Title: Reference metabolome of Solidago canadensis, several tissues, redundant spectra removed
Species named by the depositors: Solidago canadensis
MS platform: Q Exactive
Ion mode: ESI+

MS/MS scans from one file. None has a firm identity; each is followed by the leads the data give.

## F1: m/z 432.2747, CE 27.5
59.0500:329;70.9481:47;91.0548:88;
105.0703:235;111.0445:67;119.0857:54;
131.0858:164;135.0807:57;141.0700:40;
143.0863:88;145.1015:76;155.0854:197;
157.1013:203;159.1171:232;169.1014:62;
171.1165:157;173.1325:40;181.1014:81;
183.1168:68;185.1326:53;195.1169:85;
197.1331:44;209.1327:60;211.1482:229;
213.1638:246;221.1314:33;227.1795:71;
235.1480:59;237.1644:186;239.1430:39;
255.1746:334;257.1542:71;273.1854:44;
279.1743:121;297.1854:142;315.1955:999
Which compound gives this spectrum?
Ion formula probably C25H38NO5+. Estimated probability 0.76.
Peaks:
59.0500: C3H7O+
91.0548: C7H7+
105.0703: C8H9+
111.0445: C6H7O2+
119.0857: C9H11+
131.0858: C10H11+
135.0807: C9H11O+
141.0700: C11H9+
143.0863: C11H11+
145.1015: C11H13+
155.0854: C12H11+
157.1013: C12H13+
159.1171: C12H15+
169.1014: C13H13+
171.1165: C13H15+
173.1325: C13H17+
181.1014: C14H13+
183.1168: C14H15+
185.1326: C14H17+
195.1169: C15H15+
197.1331: C15H17+
209.1327: C16H17+
211.1482: C16H19+
213.1638: C16H21+
227.1795: C17H23+
235.1480: C18H19+ (loss of C7H19NO5)
237.1644: C18H21+ (loss of C7H17NO5)
255.1746: C18H23O+ (loss of C7H15NO4)
257.1542: C17H21O2+ (loss of C8H17NO3)
273.1854: C18H25O2+ (loss of C7H13NO3)
297.1854: C20H25O2+ (loss of C5H13NO3)
315.1955: C20H27O3+ (loss of C5H11NO2)

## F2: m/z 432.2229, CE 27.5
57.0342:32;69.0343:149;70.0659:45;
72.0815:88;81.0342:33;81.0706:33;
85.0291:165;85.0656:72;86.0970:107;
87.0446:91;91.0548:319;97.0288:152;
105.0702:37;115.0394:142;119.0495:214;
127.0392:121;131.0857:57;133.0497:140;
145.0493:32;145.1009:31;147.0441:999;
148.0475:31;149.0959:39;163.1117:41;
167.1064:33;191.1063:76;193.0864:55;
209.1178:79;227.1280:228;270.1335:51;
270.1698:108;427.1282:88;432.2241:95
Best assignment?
Precursor loses C6H10O5 to 270.1698. Small ions: 131.0857 C10H11+, 127.0392 C6H7O3+, 115.0394 C5H7O3+, 97.0288 C5H5O2+, 91.0548 C7H7+, 87.0446 C4H7O2+, 86.0970 C5H12N+, 85.0656 C5H9O+, 85.0291 C4H5O2+, 72.0815 C4H10N+. Possible markers: 91.0548 (benzyl or tropylium).

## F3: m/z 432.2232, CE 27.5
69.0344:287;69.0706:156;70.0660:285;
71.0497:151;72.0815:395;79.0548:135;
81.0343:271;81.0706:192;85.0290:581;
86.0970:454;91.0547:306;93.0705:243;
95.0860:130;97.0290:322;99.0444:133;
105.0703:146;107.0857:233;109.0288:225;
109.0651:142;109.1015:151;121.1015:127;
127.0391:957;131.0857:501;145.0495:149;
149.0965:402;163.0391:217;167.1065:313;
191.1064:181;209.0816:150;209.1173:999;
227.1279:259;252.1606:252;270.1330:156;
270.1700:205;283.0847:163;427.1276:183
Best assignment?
Ion formula probably C20H34NO9+. Estimated probability 0.60.
Peaks:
69.0344: C4H5O+
69.0706: C5H9+
70.0660: C4H8N+
71.0497: C4H7O+
72.0815: C4H10N+
79.0548: C6H7+
81.0343: C5H5O+
81.0706: C6H9+
85.0290: C4H5O2+
86.0970: C5H12N+
91.0547: C7H7+
93.0705: C7H9+
95.0860: C7H11+
97.0290: C5H5O2+
99.0444: C5H7O2+
105.0703: C8H9+
107.0857: C8H11+
109.0288: C6H5O2+
109.0651: C7H9O+
109.1015: C8H13+
121.1015: C9H13+
127.0391: C6H7O3+
131.0857: C10H11+
145.0495: C6H9O4+
149.0965: C10H13O+
163.0391: C9H7O3+
167.1065: C10H15O2+
191.1064: C12H15O2+
209.0816: C11H13O4+
209.1173: C12H17O3+
227.1279: C12H19O4+
252.1606: C14H22NO3+ (loss of C6H12O6)
270.1700: C14H24NO4+ (loss of C6H10O5)
